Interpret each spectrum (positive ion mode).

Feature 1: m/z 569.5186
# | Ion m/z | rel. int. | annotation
1 | 81.063 | 3 | 
2 | 95.087 | 11 | C7H11+
3 | 109.100 | 5 | C8H13+
4 | 137.139 | 3 | 
5 | 151.153 | 3 | 
6 | 181.135 | 3 | 
7 | 195.067 | 3 | 
8 | 203.090 | 4 | 
9 | 208.211 | 2 | 
10 | 235.241 | 3 | 
11 | 271.228 | 5 | C16H31O3+
12 | 271.265 | 2 | 
13 | 283.145 | 4 | 
14 | 285.245 | 4 | 
15 | 299.257 | 90 | C18H35O3+
16 | 300.208 | 4 | 
17 | 300.259 | 26 | 
18 | 301.263 | 3 | 
19 | 327.221 | 5 | 
20 | 327.287 | 100 | C20H39O3+
21 | 327.759 | 3 | 
22 | 328.292 | 24 | 
23 | 343.325 | 3 | 
24 | 551.409 | 6 | 
25 | 551.497 | 60 | C35H67O4+ loss of H2O
26 | 552.510 | 24 | 
27 | 553.507 | 4 | 
28 | 554.509 | 4 | 
Identity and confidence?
Best ion formula, uncertain: C35H69O5+. Eluted at 9.3 min.

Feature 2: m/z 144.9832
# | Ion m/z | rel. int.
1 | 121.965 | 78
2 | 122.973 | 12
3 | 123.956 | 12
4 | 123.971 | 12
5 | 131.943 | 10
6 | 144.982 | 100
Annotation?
Best ion formula, uncertain: C5H2N2NaS+. Much of the strong signal is not assigned to this ion. Eluted at 9.5 min.

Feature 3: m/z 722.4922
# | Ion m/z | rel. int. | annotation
1 | 251.007 | 3 | 
2 | 251.053 | 7 | 
3 | 307.103 | 3 | 
4 | 327.076 | 24 | C18H16O4P+
5 | 363.175 | 3 | 
6 | 383.140 | 22 | 
7 | 384.142 | 8 | 
8 | 439.199 | 37 | C26H32O4P+
9 | 440.203 | 9 | 
10 | 495.261 | 35 | C30H40O4P+
11 | 496.265 | 10 | 
12 | 497.270 | 5 | 
13 | 551.326 | 41 | C34H48O4P+ loss of C10H21NO
14 | 552.200 | 2 | 
15 | 552.331 | 16 | 
16 | 553.285 | 2 | 
17 | 607.339 | 4 | 
18 | 607.394 | 21 | C38H56O4P+ loss of C6H13NO
19 | 608.342 | 3 | 
20 | 608.393 | 12 | C37H55NO4P+ loss of C7H14O
21 | 609.401 | 2 | 
22 | 663.348 | 3 | 
23 | 663.454 | 100 | C42H64O4P+ loss of C2H5NO
24 | 664.459 | 39 | 
25 | 665.361 | 2 | 
26 | 665.420 | 4 | 
27 | 665.458 | 10 | 
28 | 685.439 | 15 | 
Annotation?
Best ion formula, uncertain: C44H69NO5P+. Confidence 0.58. Eluted at 9.0 min.

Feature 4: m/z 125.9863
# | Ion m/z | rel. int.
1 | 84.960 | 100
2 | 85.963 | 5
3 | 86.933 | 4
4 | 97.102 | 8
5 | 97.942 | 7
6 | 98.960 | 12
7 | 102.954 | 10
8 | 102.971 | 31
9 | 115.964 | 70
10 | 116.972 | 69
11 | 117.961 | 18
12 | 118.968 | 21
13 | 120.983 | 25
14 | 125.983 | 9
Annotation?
Reads as inorganic or metal-containing ion. Confidence 0.80. Eluted at 10.0 min.

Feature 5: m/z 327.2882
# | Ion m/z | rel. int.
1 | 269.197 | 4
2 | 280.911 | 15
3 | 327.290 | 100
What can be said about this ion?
Best ion formula, uncertain: C20H39O3+. Possibly formed in the source. Eluted at 9.3 min.

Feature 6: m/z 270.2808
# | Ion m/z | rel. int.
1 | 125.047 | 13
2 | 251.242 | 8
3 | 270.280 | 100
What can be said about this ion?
Best ion formula, uncertain: C17H36NO+. This scan alone may not settle the call. Eluted at 9.9 min.

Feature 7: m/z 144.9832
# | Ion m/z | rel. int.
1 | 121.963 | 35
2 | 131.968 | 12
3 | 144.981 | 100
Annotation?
Ion formula C5H2N2NaS+; adduct and structure open. This scan alone may not settle the call. Eluted at 9.2 min.

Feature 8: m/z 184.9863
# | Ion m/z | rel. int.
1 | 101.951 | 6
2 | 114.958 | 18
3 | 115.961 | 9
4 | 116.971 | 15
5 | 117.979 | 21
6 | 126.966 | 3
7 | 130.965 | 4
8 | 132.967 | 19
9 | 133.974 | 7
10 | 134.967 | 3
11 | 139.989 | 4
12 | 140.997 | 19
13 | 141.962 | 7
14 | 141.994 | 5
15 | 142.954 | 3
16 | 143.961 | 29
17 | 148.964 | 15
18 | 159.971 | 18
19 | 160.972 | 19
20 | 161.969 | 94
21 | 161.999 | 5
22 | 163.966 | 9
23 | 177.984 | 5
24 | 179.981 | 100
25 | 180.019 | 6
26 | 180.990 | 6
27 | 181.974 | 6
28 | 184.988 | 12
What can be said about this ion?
Reads as inorganic or metal-containing ion. This scan alone may not settle the call. Confidence 0.78. Eluted at 10.0 min.

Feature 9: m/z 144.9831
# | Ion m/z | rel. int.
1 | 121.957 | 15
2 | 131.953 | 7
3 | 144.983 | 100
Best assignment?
Best ion formula, uncertain: C5H2N2NaS+. This scan alone may not settle the call. Eluted at 9.7 min.

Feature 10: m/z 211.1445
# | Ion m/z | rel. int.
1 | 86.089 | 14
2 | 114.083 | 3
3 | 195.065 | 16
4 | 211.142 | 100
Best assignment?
Best ion formula, uncertain: C11H19N2O2+. This scan alone may not settle the call. Eluted at 9.6 min.

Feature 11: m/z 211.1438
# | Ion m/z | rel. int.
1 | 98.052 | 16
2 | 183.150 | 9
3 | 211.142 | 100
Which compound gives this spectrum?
Ion formula C11H19N2O2+; adduct and structure open. This scan alone may not settle the call. Eluted at 9.6 min.

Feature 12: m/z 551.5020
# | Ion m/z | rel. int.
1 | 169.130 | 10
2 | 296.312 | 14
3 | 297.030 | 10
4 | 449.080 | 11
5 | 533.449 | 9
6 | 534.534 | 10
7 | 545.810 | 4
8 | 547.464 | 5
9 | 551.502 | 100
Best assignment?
Ion formula C35H67O4+; adduct and structure open. This ion alone may not settle the call. Eluted at 9.3 min.

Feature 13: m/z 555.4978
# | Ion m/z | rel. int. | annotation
1 | 123.117 | 14 | C9H15+
2 | 138.138 | 9 | 
3 | 190.906 | 7 | 
4 | 213.157 | 9 | 
5 | 219.121 | 11 | C10H19O5+
6 | 233.910 | 10 | 
7 | 271.201 | 9 | 
8 | 271.230 | 17 | C16H31O3+
9 | 285.249 | 10 | 
10 | 299.203 | 12 | 
11 | 299.258 | 69 | C18H35O3+
12 | 300.253 | 17 | 
13 | 300.266 | 14 | 
14 | 313.273 | 61 | C19H37O3+
15 | 314.286 | 18 | 
16 | 320.057 | 10 | 
17 | 323.154 | 10 | 
18 | 328.291 | 6 | 
19 | 341.245 | 7 | 
20 | 341.308 | 23 | C21H41O3+
21 | 360.154 | 11 | 
22 | 388.027 | 8 | 
23 | 389.070 | 10 | 
24 | 421.225 | 11 | 
25 | 503.337 | 6 | 
26 | 537.489 | 100 | C34H65O4+ loss of H2O
27 | 538.490 | 39 | 
28 | 553.310 | 8 | 
What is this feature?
Best ion formula, uncertain: C34H67O5+. Eluted at 9.1 min.

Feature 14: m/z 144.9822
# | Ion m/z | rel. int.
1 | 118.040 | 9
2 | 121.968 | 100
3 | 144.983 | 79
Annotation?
Ion formula C5H2N2NaS+; adduct and structure open. This scan alone may not settle the call. Much of the strong signal is not assigned to this ion. Eluted at 9.0 min.

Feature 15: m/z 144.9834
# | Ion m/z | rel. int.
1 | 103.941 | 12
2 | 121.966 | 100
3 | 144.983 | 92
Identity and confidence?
Ion formula C5H2N2NaS+; adduct and structure open. This scan alone may not settle the call. Much of the strong signal is not assigned to this ion. Eluted at 9.4 min.

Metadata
Species: Staphylococcus epidermidis
Acquired on: maXis
Sample metadata: medium: Tryptic Soy Broth; material: bacterial culture supernatant extract; setting: healthy human skin isolate; extract: methanol
Title: Staphylococcus healthy skin isolates
